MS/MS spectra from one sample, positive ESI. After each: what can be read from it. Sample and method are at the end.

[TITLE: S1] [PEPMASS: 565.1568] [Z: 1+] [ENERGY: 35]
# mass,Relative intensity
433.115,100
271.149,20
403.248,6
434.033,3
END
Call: Ion formula probably C26H29O14+. This scan alone may not settle the call. It comes off at 2697 s.

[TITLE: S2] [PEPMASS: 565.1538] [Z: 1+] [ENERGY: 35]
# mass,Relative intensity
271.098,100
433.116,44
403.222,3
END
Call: Ion formula probably C26H29O14+. This scan alone may not settle the call. It comes off at 2738 s.

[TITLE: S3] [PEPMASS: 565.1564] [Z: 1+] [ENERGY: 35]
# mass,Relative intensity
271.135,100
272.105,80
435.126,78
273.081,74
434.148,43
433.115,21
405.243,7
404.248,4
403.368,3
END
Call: Ion formula probably C26H29O14+. This scan alone may not settle the call. It comes off at 2704 s.

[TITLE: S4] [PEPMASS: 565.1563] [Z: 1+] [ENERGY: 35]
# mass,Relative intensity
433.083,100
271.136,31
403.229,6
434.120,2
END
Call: Ion formula probably C26H29O14+. This scan alone may not settle the call. Some main peaks are unassigned, so the spectrum may be mixed. It comes off at 2699 s.

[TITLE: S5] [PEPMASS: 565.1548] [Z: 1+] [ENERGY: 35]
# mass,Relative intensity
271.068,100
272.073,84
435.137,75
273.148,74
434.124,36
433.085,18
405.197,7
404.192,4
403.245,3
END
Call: Ion formula probably C26H29O14+. This scan alone may not settle the call. It comes off at 2731 s.

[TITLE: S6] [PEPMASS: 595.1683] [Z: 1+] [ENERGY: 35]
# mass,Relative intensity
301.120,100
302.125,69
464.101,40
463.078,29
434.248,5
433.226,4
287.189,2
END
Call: Ion formula C27H31O15+; adduct and structure open. This scan alone may not settle the call. Some main peaks are unassigned, so the spectrum may be mixed. It comes off at 2745 s.

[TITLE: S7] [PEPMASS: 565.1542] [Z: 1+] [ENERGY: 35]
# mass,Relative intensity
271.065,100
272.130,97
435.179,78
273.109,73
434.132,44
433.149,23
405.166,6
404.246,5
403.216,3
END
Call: Ion formula probably C26H29O14+. This scan alone may not settle the call. Some main peaks are unassigned, so the spectrum may be mixed. It comes off at 2706 s.

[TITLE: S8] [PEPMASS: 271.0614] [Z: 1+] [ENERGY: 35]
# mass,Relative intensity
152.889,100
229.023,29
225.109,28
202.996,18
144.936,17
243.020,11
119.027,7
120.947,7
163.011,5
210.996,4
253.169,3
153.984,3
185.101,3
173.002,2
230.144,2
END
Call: Ion formula probably C15H11O5+. Possibly formed in the source. It comes off at 2716 s.

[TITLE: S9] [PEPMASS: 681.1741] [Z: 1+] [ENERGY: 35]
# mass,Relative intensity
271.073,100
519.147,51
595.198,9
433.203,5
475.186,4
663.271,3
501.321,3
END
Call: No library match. Ranked ion formulas (unconfirmed): C22H38N2O20P+ 0.38. It comes off at 2727 s.

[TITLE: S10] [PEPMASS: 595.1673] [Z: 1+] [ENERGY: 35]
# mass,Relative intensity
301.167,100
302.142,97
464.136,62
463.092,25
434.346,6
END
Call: Ion formula C27H31O15+; adduct and structure open. This scan alone may not settle the call. It comes off at 2749 s.

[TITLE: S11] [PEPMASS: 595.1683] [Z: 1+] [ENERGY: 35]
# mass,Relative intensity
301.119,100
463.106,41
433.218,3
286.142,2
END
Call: Ion formula C27H31O15+; adduct and structure open. This scan alone may not settle the call. Some main peaks are unassigned, so the spectrum may be mixed. It comes off at 2744 s.

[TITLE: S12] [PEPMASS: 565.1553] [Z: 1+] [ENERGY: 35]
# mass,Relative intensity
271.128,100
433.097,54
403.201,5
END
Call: Ion formula C26H29O14+; adduct and structure open. This scan alone may not settle the call. Some main peaks are unassigned, so the spectrum may be mixed. It comes off at 2724 s.

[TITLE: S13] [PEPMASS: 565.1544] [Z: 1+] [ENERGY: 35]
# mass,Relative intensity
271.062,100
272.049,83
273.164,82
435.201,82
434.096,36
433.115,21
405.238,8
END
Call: Ion formula probably C26H29O14+. This scan alone may not settle the call. It comes off at 2733 s.

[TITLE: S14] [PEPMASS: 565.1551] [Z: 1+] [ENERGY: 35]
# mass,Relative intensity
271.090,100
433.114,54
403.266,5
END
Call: Ion formula C26H29O14+; adduct and structure open. Some main peaks are unassigned, so the spectrum may be mixed. It comes off at 2720 s.

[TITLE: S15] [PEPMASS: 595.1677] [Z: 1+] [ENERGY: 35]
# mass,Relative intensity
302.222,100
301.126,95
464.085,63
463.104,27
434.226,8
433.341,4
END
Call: Ion formula C27H31O15+; adduct and structure open. This scan alone may not settle the call. It comes off at 2747 s.

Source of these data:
Listed for the study as a whole: Petroselinum crispum, blank sample
Mass spectrometer: LTQ-FT (Thermo Fisher Scientific)
This injection: cultivar: Paramount; treatment: cultivation shelf grown; organism: Petroselinum crispum; tissue: root
Study: LC-MS analysis of parsley
Accession: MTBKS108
